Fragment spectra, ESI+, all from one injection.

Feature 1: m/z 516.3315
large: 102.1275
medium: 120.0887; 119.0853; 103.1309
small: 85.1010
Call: By mass alone: 119.0853 C9H11+, 102.1275 C6H16N+. No formula scored well. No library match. RT = 12.2 min

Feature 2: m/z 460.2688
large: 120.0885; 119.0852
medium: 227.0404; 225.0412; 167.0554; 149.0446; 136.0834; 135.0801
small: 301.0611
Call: By mass alone: 135.0801 C9H11O+, 119.0852 C9H11+. No formula scored well. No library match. RT = 12.2 min

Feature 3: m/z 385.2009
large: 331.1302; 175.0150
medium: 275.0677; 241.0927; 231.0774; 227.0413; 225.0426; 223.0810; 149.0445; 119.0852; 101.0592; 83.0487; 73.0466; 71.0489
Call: By mass alone: 119.0852 C9H11+, 101.0592 C5H9O2+, 83.0487 C5H7O+, 71.0489 C4H7O+. No formula scored well. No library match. RT = 12.2 min

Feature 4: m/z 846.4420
large: 120.0884; 119.0851 [C9H11+]
medium: 417.2161; 416.2157; 415.2113 [C24H31O6+]; 281.1378 [C15H21O5+]; 136.0837; 135.0799 [C9H11O+]
Call: Best ion formula, uncertain: C48H64NO12+. This ion alone may not settle the call. Estimated probability 0.77. RT = 12.3 min

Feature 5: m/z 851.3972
large: 439.1995; 438.1967 [C33H26O+•]; 437.1931
Call: Best ion formula, uncertain: C48H60NaO12+. Estimated probability 0.79. RT = 12.3 min

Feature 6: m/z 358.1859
large: 192.1097; 100.0470; 99.0437 [C5H7O2+]
medium: 191.1059 [C12H15O2+]; 162.0987; 136.0836
small: 270.1417; 188.1162; 182.8105; 161.0957 [C11H13O+]; 135.0798 [C9H11O+]; 69.0696 [C5H9+]; 55.0178 [C3H3O+]
Call: Best ion formula, uncertain: C17H28NO7+. Estimated probability 0.50. RT = 12.3 min

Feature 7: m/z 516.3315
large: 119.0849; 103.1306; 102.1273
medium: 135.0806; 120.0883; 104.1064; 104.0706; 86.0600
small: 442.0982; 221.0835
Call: By mass alone: 135.0806 C9H11O+, 119.0849 C9H11+, 104.1064 C5H14NO+, 104.0706 C4H10NO2+, 102.1273 C6H16N+, 86.0600 C4H8NO+. No formula scored well. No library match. RT = 12.3 min

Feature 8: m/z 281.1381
large: 136.0835; 135.0801 [C9H11O+]; 108.0886; 107.0852 [C8H11+]; 69.0333 [C4H5O+]
medium: 120.0886; 111.0437 [C6H7O2+]; 86.0318; 85.0281 [C4H5O2+]; 84.0520; 83.0489 [C5H7O+]; 70.0367; 61.0283 [C2H5O2+]; 57.0334 [C3H5O+]
Call: Composition C15H21O5+; not identified further. This scan alone may not settle the call. Estimated probability 0.98. RT = 12.3 min.
Structure candidates for C15H22O6 [M+H-H2O]+, most likely first: Cc1ccc(C2OC(CO)C(O)C(C(O)CO)O2)cc1C, p=0.24; Cc1ccc(C2OCC(O)C(C(O)C(O)CO)O2)cc1C, p=0.08; Cc1ccc(C2OCC(O)C(C(O)C(O)CO)O2)c(C)c1, p=0.06; other, p=0.62

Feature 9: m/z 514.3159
large: 119.0853 [C9H11+]; 100.1119 [C6H14N+]
medium: 120.0887; 101.1153; 83.0854 [C6H11+]
small: 121.0282 [C7H5O2+]
Call: Best ion formula, uncertain: C30H44NO6+. Estimated probability 0.81. RT = 12.3 min

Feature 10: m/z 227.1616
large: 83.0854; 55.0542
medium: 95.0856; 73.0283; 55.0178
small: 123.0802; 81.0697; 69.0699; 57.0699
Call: Ranked ion formulas (unconfirmed): C11H24NaO3+ 0.19. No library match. RT = 12.3 min

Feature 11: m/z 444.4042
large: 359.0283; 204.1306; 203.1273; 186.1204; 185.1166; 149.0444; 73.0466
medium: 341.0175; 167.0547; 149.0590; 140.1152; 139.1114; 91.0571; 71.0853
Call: C26H54NO4+; most likely C26H50O4 as [M+NH4]+. No structure assigned. Much of the strong signal is not assigned to this ion. RT = 12.3 min

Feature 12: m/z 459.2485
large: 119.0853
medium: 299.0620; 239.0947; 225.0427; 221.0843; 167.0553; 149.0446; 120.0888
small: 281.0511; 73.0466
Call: Probably not a sample metabolite as such: aluminium adduct ion, AlC18H39N3O7Na+. Estimated probability 0.70. RT = 12.3 min

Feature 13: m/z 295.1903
large: 225.0425; 133.0644 [C9H9O+]
medium: 227.0219; 107.0850 [C8H11+]; 97.0280 [C5H5O2+]; 91.0570; 73.0465; 57.0697 [C4H9+]
small: 151.0750 [C9H11O2+]
Call: Best ion formula, uncertain: C17H27O4+. The call may need more than this one scan. Estimated probability 0.76. RT = 12.3 min

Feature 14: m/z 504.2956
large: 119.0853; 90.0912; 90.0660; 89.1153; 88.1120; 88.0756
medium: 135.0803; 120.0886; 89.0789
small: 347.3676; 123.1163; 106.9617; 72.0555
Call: By mass alone: 135.0803 C9H11O+, 119.0853 C9H11+, 90.0912 C4H12NO+, 88.1120 C5H14N+, 88.0756 C4H10NO+. No formula scored well. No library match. RT = 12.3 min

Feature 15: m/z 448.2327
large: 134.0676; 133.0642 [C9H9O+]; 119.0850 [C9H11+]
medium: 393.0862; 337.2343; 337.0241; 298.1362; 297.1306; 280.1251; 279.1213 [C15H19O5+]; 152.0781; 151.0750 [C9H11O2+]; 135.0795 [C9H11O+]; 129.0541 [C6H9O3+]
Call: C24H34NO7+; most likely C24H30O7 as [M+NH4]+. No structure assigned. This scan alone may not settle the call. Estimated probability 0.91. RT = 12.3 min

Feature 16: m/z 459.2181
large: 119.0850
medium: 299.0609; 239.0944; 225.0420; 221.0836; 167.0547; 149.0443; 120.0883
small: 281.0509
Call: Likely siloxane background ion. Estimated probability 0.95. RT = 12.4 min

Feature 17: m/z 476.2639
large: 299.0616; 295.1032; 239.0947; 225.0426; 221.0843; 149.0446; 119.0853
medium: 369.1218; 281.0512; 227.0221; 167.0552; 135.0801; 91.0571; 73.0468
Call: By mass alone: 135.0801 C9H11O+, 119.0853 C9H11+. No formula scored well. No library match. RT = 12.4 min

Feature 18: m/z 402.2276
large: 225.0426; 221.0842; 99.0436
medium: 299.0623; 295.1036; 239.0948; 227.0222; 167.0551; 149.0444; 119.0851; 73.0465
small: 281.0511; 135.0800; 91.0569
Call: Likely siloxane background ion. Estimated probability 0.95. RT = 12.4 min

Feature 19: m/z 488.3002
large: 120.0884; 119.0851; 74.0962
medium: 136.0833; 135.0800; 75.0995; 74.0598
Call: By mass alone: 135.0800 C9H11O+, 119.0851 C9H11+, 74.0962 C4H12N+, 74.0598 C3H8NO+. No formula scored well. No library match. RT = 12.4 min

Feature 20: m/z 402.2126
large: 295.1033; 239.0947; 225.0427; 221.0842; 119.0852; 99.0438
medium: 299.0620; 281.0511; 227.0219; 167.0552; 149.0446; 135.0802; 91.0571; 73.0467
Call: Likely siloxane background ion. Estimated probability 0.95. RT = 12.4 min

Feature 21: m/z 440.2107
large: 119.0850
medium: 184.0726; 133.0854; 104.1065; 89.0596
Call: Ranked ion formulas (unconfirmed): C22H34NO6S+ 0.66. Assuming C22H34NO6S+: fragment formulas: 119.0850 C9H11+, 104.1065 C5H14NO+. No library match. RT = 12.4 min

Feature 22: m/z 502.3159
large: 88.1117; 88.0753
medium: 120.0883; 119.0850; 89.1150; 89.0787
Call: By mass alone: 119.0850 C9H11+, 88.1117 C5H14N+, 88.0753 C4H10NO+. Ranked ion formulas (unconfirmed): C29H44NO6+ 0.77. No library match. RT = 12.4 min

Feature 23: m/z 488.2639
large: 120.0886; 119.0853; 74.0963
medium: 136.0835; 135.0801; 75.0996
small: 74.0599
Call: By mass alone: 135.0801 C9H11O+, 119.0853 C9H11+, 74.0963 C4H12N+. No formula scored well. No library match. RT = 12.4 min

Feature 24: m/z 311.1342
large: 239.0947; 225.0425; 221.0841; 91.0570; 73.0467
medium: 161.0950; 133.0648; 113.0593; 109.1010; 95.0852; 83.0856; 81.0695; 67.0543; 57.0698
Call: Likely siloxane background ion. Estimated probability 0.95. RT = 12.4 min

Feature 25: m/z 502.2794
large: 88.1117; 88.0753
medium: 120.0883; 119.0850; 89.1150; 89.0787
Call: By mass alone: 119.0850 C9H11+, 88.1117 C5H14N+, 88.0753 C4H10NO+. Ranked ion formulas (unconfirmed): C28H40NO7+ 0.50. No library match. RT = 12.4 min

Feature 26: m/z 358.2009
large: 192.1094; 191.1060 [C12H15O2+ (piece *C(C)(C)c1ccc(OCC2CO2)cc1)]; 100.0471; 99.0436 [C5H7O2+]
medium: 177.0872; 162.0989; 161.0955 [C11H13O+]; 135.0800 [C9H11O+]; 73.0465; 55.0178 [C3H3O+]
small: 343.2176; 238.0514; 234.2574
Call: Likely Bisphenol A diglycidyl ether, CC(C)(c1ccc(OCC2CO2)cc1)c1ccc(OCC2CO2)cc1 (C21H24O4, [M+NH4]+). Likely class: Benzene and substituted derivatives. Estimated probability 0.72. RT = 12.4 min.
Structure candidates for C21H24O4 [M+NH4]+, most likely first: Bisphenol A diglycidyl ether, CC(C)(c1ccc(OCC2CO2)cc1)c1ccc(OCC2CO2)cc1, p=0.72; C=CC(=O)OCCOc1ccc(C(C)(C)c2ccc(OC)cc2)cc1, p=0.06; other, p=0.22

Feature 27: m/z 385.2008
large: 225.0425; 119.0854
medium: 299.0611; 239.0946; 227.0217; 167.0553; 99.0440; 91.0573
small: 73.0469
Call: By mass alone: 119.0854 C9H11+, 99.0440 C5H7O2+. No formula scored well. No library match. RT = 12.4 min

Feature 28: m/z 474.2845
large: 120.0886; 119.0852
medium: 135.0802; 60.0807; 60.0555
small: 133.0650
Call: By mass alone: 135.0802 C9H11O+, 119.0852 C9H11+, 60.0807 C3H10N+. No formula scored well. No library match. RT = 12.4 min

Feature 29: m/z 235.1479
large: 179.1060; 91.0538 [C7H7+]; 57.0697 [C4H9+]
medium: 157.1017 [C12H13+ (loss of C6H6)]; 119.0850 [C9H11+]; 105.0695 [C8H9+]; 81.0698 [C6H9+]
small: 220.1247; 123.0441
Call: Best ion formula, uncertain: C18H19+. Estimated probability 0.80. RT = 12.5 min

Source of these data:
Species: Homo sapiens
MS platform: Orbitrap Eclipse
Preparation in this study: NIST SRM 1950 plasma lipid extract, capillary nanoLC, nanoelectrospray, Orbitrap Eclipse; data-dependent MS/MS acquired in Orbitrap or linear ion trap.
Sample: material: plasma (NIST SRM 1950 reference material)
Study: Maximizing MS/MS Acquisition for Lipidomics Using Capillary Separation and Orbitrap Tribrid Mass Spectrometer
